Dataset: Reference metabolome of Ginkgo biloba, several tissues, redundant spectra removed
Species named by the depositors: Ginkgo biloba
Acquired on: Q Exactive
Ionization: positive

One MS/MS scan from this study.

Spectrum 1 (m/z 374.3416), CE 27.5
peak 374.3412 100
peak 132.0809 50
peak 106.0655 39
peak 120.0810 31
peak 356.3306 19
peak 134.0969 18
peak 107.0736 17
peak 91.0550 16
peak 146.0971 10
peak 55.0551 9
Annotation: Peaks explained: 356.3306 C25H42N+, 134.0969 C9H12N+, 132.0809 C9H10N+, 120.0810 C8H10N+, 106.0655 C7H8N+, 91.0550 C7H7+. C25H44NO+; most likely C25H43NO as [M+H]+. No structure assigned. Confidence 0.75.
